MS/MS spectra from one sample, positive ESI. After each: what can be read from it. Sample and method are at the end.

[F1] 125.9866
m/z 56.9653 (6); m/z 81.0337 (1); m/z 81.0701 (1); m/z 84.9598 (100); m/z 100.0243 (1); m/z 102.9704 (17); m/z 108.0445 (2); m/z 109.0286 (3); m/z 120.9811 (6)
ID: Likely calcium adduct ion: CaC3H4NO2+. Confidence 0.65. RT 126 s.

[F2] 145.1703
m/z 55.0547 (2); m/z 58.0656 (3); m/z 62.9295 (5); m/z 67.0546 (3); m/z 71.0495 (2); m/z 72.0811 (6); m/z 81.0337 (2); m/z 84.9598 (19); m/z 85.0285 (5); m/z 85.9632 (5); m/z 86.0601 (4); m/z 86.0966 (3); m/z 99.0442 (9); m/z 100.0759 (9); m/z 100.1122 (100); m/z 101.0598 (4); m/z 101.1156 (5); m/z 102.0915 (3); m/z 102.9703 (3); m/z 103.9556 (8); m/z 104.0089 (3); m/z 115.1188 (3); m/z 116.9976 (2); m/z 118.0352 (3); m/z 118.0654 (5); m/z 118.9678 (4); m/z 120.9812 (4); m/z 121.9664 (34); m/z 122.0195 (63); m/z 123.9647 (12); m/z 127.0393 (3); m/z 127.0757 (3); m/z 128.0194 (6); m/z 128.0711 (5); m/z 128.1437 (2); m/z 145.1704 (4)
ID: Likely formula C8H20N2 ([M+H]+, ion C8H21N2+). Some main peaks are unassigned, so the spectrum may be mixed. RT 127 s.

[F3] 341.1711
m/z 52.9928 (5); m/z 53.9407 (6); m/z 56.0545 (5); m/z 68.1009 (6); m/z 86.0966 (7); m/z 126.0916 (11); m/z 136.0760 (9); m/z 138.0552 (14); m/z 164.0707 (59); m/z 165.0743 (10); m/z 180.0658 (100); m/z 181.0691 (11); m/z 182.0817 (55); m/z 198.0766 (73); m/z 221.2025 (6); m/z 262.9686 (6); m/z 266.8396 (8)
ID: Ion formula probably C16H25N2O6+. This scan alone may not settle the call. Confidence 0.76. RT 128 s.
Assigned peaks: m/z 198.0766 C9H12NO4+ | m/z 182.0817 C9H12NO3+ | m/z 180.0658 C9H10NO3+ | m/z 164.0707 C9H10NO2+ | m/z 138.0552 C7H8NO2+ | m/z 136.0760 C8H10NO+ | m/z 126.0916 C7H12NO+ | m/z 86.0966 C5H12N+

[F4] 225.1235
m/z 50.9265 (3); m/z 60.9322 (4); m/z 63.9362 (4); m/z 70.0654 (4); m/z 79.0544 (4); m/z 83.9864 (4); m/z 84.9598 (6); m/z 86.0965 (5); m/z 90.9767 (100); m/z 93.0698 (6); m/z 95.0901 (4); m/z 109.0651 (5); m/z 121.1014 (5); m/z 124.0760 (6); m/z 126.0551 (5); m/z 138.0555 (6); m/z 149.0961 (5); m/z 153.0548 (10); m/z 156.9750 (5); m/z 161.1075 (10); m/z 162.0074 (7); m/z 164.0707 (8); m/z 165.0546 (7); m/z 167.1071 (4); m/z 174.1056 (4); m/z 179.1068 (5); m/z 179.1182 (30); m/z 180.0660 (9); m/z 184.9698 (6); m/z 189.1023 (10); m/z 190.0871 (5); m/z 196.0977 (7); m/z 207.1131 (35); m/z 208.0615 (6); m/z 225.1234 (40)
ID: Ion formula probably C11H17N2O3+. RT 129 s.

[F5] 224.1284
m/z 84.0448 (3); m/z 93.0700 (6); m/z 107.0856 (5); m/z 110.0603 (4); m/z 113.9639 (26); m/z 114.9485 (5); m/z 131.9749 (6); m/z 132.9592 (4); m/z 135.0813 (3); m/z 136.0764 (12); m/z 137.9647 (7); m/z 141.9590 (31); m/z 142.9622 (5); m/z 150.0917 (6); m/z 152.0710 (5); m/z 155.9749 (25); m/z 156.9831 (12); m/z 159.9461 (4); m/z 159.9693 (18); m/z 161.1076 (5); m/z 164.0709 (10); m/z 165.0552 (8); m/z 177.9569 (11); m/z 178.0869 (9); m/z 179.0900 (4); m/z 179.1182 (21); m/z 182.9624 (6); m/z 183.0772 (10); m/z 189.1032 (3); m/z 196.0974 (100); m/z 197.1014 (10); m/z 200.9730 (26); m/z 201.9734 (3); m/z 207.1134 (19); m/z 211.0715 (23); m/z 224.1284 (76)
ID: Ion formula probably C12H18NO3+. This scan alone may not settle the call. Some main peaks are unassigned, so the spectrum may be mixed. RT 130 s.

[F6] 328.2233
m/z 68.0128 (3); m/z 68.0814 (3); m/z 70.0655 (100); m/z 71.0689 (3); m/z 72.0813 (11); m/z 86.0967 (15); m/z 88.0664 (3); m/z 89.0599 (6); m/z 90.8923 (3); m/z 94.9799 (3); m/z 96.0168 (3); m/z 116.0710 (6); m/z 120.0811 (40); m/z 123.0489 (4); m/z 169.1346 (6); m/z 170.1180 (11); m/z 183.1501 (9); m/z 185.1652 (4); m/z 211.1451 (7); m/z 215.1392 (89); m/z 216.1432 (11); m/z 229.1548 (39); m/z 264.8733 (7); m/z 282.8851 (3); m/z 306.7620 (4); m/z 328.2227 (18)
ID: Likely formula C16H29N3O4 ([M+H]+, ion C16H30N3O4+). Likely class: Carboxylic acids and derivatives. Confidence 0.96. RT 131 s.
Structure candidates for C16H29N3O4 [M+H]+, most likely first: 9% Ile-Val-Pro, CCC(C)C(N)C(=O)NC(C(=O)N1CCCC1C(=O)O)C(C)C | 7% Ile-Pro-Val, CCC(C)C(N)C(=O)N1CCCC1C(=O)NC(C(=O)O)C(C)C | 3% Val-Ile-Pro, CCC(C)C(NC(=O)C(N)C(C)C)C(=O)N1CCCC1C(=O)O | 81% other
Assigned peaks: m/z 328.2227 C16H30N3O4+ precursor | m/z 229.1548 C11H21N2O3+ loss of C5H9NO | m/z 215.1392 C10H19N2O3+ | m/z 211.1451 C11H19N2O2+ | m/z 183.1501 C10H19N2O+ | m/z 170.1180 C9H16NO2+ | m/z 169.1346 C9H17N2O+ | m/z 120.0811 C8H10N+ | m/z 116.0710 C5H10NO2+ | m/z 86.0967 C5H12N+ | m/z 72.0813 C4H10N+ | m/z 70.0655 C4H8N+

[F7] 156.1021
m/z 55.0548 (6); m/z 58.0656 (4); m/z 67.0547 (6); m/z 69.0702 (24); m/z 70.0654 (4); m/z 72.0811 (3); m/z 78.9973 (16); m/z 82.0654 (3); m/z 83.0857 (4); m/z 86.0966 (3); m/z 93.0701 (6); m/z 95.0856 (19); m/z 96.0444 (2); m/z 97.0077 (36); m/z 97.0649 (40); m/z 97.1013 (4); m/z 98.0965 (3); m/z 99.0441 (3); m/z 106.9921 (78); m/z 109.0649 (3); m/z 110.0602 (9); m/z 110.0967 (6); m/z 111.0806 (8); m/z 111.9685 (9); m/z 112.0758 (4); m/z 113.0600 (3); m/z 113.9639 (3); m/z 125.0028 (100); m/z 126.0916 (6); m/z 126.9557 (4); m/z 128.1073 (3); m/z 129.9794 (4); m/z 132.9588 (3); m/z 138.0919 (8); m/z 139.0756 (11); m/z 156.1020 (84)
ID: Ion formula C8H14NO2+; adduct and structure open. Some main peaks are unassigned, so the spectrum may be mixed. RT 131 s.

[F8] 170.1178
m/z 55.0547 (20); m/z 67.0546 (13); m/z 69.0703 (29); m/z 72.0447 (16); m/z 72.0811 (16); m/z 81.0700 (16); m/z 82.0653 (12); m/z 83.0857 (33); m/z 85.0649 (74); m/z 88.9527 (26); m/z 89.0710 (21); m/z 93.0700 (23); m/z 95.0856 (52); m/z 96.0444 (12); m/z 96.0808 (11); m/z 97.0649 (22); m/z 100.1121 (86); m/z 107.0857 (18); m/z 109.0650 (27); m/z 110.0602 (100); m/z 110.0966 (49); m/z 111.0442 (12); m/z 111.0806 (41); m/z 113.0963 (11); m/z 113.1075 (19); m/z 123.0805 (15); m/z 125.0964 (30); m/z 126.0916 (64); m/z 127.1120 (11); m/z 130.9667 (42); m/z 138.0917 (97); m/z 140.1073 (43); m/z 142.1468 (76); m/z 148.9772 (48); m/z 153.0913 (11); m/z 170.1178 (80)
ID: Likely formula C9H15NO2 ([M+H]+, ion C9H16NO2+). Confidence 0.80. RT 132 s.
Assigned peaks: m/z 170.1178 C9H16NO2+ precursor | m/z 153.0913 C9H13O2+ loss of NH3 | m/z 140.1073 C8H14NO+ loss of CH2O | m/z 138.0917 C8H12NO+ loss of CH4O | m/z 127.1120 C8H15O+ loss of HNCO | m/z 126.0916 C7H12NO+ loss of C2H4O | m/z 125.0964 C8H13O+ loss of CH3NO | m/z 123.0805 C8H11O+ loss of CH5NO | m/z 113.0963 C7H13O+ loss of C2H3NO | m/z 111.0806 C7H11O+ loss of C2H5NO | m/z 111.0442 C6H7O2+ loss of C3H9N | m/z 110.0966 C7H12N+ loss of C2H4O2 | m/z 110.0602 C6H8NO+ loss of C3H8O | m/z 109.0650 C7H9O+ loss of C2H7NO | m/z 107.0857 C8H11+ loss of CH5NO2 | m/z 100.1121 C6H14N+ loss of C3H2O2 | m/z 97.0649 C6H9O+ loss of C3H7NO | m/z 96.0808 C6H10N+ loss of C3H6O2 | m/z 96.0444 C5H6NO+ loss of C4H10O | m/z 95.0856 C7H11+ loss of C2H5NO2 | m/z 93.0700 C7H9+ loss of C2H7NO2 | m/z 85.0649 C5H9O+ loss of C4H7NO | m/z 83.0857 C6H11+ loss of C3H5NO2 | m/z 82.0653 C5H8N+ loss of C4H8O2 | m/z 81.0700 C6H9+ loss of C3H7NO2 | m/z 72.0811 C4H10N+ loss of C5H6O2 | m/z 72.0447 C3H6NO+ loss of C6H10O | m/z 69.0703 C5H9+ | m/z 67.0546 C5H7+ | m/z 55.0547 C4H7+

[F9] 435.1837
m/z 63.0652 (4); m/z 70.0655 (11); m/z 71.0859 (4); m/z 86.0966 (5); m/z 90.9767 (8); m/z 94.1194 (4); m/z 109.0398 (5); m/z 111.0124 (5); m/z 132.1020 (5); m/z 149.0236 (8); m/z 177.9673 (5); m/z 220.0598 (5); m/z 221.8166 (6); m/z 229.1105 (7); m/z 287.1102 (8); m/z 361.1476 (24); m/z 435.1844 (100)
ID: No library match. No confident formula. By mass alone: 132.1020 C6H14NO2+, 109.0398 C5H5N2O+, 86.0966 C5H12N+, 71.0859 C5H11+, 70.0655 C4H8N+. Commonly read as 86.0966 (leucine or isoleucine immonium), 70.0655 (proline immonium), though other structures fit. RT 133 s.

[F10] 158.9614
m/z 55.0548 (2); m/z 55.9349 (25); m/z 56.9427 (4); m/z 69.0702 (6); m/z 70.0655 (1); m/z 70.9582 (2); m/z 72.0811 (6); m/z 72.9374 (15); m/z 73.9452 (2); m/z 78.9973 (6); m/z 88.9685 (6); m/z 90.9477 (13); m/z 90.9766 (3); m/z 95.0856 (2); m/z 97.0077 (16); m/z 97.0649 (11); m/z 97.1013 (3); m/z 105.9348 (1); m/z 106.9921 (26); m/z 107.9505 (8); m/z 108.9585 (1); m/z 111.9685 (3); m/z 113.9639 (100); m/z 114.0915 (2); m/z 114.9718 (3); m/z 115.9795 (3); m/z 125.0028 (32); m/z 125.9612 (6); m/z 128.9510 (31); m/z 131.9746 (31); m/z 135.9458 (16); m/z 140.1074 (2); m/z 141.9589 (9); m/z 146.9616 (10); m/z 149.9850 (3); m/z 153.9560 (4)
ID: Likely inorganic or metal-containing ion. Confidence 0.80. RT 133 s.

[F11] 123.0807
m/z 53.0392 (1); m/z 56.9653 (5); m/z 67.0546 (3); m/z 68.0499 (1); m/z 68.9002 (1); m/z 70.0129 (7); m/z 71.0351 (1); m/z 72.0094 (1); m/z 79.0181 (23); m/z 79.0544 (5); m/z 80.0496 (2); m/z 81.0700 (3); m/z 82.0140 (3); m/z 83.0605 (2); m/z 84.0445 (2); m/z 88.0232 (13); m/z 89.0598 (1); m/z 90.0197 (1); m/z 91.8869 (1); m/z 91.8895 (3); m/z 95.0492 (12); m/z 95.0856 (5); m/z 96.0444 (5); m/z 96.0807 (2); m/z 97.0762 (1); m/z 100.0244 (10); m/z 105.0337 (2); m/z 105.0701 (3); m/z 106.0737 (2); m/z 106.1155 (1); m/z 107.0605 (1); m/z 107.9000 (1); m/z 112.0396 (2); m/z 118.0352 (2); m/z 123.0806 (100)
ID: Likely formula C8H10O ([M+H]+, ion C8H11O+). Confidence 0.83. RT 134 s.
Structure candidates for C8H10O [M+H]+, most likely first: 12% 1-Phenylethanol, CC(O)c1ccccc1 | 5% 2-Phenylethanol, OCCc1ccccc1 | 5% 2-Methylbenzyl alcohol, Cc1ccccc1CO | 78% other
Assigned peaks: m/z 123.0806 C8H11O+ precursor | m/z 105.0701 C8H9+ loss of H2O | m/z 95.0856 C7H11+ loss of CO | m/z 95.0492 C6H7O+ loss of C2H4 | m/z 81.0700 C6H9+ loss of C2H2O | m/z 79.0544 C6H7+ loss of C2H4O | m/z 79.0181 C5H3O+ loss of C3H8 | m/z 67.0546 C5H7+ loss of C3H4O | m/z 53.0392 C4H5+ loss of C4H6O

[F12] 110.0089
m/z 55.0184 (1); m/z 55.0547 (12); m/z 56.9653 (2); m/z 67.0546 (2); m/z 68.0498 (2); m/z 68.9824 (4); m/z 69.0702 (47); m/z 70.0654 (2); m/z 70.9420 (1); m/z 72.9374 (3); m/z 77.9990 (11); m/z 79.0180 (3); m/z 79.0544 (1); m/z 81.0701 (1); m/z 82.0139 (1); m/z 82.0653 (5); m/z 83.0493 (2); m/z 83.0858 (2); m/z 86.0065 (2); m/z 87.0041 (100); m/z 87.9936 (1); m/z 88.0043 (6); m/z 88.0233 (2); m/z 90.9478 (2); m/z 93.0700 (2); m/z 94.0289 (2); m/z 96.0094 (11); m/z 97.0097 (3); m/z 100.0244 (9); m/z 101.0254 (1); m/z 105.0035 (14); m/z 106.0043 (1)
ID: Likely magnesium adduct ion: MgC3H4NO2+. This scan alone may not settle the call. Confidence 0.92. RT 135 s.

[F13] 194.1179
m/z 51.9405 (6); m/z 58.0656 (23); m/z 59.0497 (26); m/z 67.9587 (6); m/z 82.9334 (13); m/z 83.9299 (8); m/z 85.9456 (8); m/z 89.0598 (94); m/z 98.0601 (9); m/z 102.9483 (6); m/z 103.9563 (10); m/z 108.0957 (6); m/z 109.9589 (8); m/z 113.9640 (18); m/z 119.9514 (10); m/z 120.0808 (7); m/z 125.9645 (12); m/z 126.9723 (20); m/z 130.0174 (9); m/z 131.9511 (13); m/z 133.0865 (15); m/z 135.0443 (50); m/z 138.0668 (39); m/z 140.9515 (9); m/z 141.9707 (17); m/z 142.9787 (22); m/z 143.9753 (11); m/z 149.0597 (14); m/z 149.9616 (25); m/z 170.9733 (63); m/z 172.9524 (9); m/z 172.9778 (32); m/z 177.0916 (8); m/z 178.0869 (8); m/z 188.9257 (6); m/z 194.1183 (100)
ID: Ion formula probably C11H16NO2+. This scan alone may not settle the call. RT 135 s.

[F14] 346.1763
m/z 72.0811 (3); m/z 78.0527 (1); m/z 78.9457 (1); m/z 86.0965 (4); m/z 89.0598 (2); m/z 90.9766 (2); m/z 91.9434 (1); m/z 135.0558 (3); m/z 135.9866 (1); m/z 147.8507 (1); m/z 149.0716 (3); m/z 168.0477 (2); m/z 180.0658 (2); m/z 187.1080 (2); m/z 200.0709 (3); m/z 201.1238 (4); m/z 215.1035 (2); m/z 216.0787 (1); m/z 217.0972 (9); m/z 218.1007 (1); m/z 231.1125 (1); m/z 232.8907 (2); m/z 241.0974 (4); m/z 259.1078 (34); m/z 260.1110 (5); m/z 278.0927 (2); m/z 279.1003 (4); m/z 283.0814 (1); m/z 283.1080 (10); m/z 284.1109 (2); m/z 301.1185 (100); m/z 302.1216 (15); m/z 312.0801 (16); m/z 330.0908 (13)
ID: Ion formula probably C18H24N3O4+. Confidence 0.79. RT 135 s.
Assigned peaks: m/z 301.1185 C16H17N2O4+ loss of C2H7N | m/z 283.1080 C16H15N2O3+ loss of C2H9NO | m/z 259.1078 C14H15N2O3+ loss of C4H9NO | m/z 217.0972 C12H13N2O2+ | m/z 86.0965 C5H12N+

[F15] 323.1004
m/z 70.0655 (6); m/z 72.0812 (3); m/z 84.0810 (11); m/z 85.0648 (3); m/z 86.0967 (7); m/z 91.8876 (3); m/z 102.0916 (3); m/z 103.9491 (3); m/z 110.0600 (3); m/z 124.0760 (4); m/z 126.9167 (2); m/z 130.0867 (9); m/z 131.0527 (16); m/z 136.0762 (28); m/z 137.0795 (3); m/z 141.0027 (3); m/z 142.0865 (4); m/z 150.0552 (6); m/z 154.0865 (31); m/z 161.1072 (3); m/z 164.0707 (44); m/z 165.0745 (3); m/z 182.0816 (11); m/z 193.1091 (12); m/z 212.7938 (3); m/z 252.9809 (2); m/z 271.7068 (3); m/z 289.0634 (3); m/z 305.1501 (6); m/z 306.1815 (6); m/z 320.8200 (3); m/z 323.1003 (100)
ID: Likely formula C16H16N2O4 ([M+Na]+, ion C16H16N2NaO4+). Another ion of the same compound would help confirm this. Confidence 0.81. RT 137 s.
Assigned peaks: m/z 323.1003 C16H16N2NaO4+ precursor | m/z 182.0816 C9H12NO3+ | m/z 164.0707 C9H10NO2+ | m/z 161.1072 C10H13N2+ | m/z 154.0865 C8H12NO2+ | m/z 150.0552 C8H8NO2+ | m/z 142.0865 C7H12NO2+ | m/z 136.0762 C8H10NO+ | m/z 130.0867 C6H12NO2+ | m/z 124.0760 C7H10NO+ | m/z 110.0600 C6H8NO+ | m/z 85.0648 C5H9O+ | m/z 84.0810 C5H10N+ | m/z 72.0812 C4H10N+ | m/z 70.0655 C4H8N+

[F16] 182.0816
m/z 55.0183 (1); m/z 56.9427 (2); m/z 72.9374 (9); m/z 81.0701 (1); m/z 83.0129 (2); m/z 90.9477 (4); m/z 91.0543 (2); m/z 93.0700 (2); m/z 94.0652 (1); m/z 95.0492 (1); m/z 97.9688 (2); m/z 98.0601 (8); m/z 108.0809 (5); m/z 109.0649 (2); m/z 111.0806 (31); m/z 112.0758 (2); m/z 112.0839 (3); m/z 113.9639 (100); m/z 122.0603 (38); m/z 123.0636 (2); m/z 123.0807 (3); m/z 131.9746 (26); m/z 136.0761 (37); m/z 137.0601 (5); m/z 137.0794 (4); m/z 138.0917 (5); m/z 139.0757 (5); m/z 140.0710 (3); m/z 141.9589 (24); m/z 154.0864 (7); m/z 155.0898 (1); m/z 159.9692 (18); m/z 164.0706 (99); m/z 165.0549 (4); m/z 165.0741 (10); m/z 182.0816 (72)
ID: Ion formula probably C9H12NO3+. Confidence 0.68. RT 139 s.
Assigned peaks: m/z 182.0816 C9H12NO3+ precursor | m/z 164.0706 C9H10NO2+ loss of H2O | m/z 154.0864 C8H12NO2+ loss of CO | m/z 139.0757 C8H11O2+ loss of HNCO | m/z 138.0917 C8H12NO+ loss of CO2 | m/z 137.0601 C8H9O2+ loss of CH3NO | m/z 136.0761 C8H10NO+ loss of CH2O2 | m/z 122.0603 C7H8NO+ loss of C2H4O2 | m/z 111.0806 C7H11O+ loss of C2HNO2 | m/z 108.0809 C7H10N+ loss of C2H2O3 | m/z 98.0601 C5H8NO+ loss of C4H4O2
